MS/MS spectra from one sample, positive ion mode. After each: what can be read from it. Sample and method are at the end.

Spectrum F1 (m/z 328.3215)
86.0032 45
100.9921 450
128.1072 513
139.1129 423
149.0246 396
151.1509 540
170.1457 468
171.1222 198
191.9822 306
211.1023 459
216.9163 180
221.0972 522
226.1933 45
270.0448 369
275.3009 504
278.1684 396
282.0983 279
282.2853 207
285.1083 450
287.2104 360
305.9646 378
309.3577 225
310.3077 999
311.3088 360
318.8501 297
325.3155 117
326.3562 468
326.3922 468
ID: Ion formula probably C20H42NO2+. Much of the strong signal is not assigned to this ion. Retention time: 6.7 min.

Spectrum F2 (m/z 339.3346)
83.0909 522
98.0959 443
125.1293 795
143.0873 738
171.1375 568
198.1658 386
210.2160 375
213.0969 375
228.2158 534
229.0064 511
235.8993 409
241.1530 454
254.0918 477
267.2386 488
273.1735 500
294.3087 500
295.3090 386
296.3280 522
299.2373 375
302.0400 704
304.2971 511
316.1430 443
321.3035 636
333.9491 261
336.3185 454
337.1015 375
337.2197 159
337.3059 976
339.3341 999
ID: Losses from the precursor: H2O + NH3 to 304.2971, HNCO to 296.3280. Small ions: 98.0959 C6H12N+. Retention time: 7.6 min.

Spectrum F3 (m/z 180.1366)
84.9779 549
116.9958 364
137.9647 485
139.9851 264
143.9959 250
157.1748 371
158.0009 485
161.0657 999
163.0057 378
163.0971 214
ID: Ion formula probably C9H19NNaO+. Another ion of the same compound would help confirm this. Much of the strong signal is not assigned to this ion. Retention time: 4.5 min.

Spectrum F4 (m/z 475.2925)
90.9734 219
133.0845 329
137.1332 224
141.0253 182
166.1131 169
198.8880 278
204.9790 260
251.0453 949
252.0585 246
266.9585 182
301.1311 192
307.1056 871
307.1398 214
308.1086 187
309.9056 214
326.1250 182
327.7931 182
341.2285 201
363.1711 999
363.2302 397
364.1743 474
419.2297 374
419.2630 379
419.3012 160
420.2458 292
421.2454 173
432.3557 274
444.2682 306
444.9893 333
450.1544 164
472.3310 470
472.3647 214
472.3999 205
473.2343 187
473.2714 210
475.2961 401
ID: Losses from the precursor: C4H8 to 419.2297. Small ions: 137.1332 C10H17+. Retention time: 7.8 min.

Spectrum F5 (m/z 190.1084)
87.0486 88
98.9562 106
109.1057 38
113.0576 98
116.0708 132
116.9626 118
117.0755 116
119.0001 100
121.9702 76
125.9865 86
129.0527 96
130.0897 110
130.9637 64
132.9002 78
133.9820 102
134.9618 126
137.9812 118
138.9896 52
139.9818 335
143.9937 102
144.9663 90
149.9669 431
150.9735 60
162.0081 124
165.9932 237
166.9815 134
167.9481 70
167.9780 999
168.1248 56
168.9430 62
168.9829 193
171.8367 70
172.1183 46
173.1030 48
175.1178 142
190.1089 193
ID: Ion formula probably C8H16NO4+. Another ion of the same compound would help confirm this. Much of the strong signal is not assigned to this ion. Retention time: 2.8 min.

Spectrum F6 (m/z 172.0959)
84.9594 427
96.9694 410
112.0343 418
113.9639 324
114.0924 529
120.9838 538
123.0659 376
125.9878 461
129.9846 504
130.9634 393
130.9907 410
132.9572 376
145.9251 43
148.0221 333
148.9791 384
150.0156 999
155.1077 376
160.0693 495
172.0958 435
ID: Ion formula probably C8H14NO3+. A better scan would help confirm this. Much of the strong signal is not assigned to this ion. Retention time: 3.9 min.

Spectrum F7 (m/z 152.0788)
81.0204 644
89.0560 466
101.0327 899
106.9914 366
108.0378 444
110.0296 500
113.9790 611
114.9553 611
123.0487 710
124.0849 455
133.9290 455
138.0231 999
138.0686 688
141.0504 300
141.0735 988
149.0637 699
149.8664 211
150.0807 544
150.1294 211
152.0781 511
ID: Losses from the precursor: CO to 124.0849. Retention time: 4.4 min.

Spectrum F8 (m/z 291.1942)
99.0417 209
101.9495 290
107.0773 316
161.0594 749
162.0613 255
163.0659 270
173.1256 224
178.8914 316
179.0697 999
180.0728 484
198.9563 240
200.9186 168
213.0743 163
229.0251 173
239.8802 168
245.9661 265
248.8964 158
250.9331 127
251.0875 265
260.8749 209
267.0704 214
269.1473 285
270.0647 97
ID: Ion formula probably C18H27O3+. A better scan would help confirm this. Much of the strong signal is not assigned to this ion. Retention time: 2.1 min.

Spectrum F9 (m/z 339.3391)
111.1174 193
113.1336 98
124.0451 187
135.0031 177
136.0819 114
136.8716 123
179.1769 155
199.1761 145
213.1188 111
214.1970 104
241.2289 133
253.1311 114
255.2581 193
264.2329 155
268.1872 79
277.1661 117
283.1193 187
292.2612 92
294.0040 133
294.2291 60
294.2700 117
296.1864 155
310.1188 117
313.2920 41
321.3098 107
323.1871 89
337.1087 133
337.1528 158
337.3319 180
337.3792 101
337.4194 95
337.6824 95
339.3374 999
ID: Small ions: 113.1336 C8H17+, 111.1174 C8H15+. Retention time: 9.9 min.

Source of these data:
Source: Pan troglodytes
Mass spectrometer: maXis
Preparation in this study: Skin swabs extracted; C18 reversed-phase LC-MS/MS, positive mode, maXis qTOF.
Material: skin swab
Method: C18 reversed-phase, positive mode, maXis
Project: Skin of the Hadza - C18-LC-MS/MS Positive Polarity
Keywords: food, honey, plants, environment
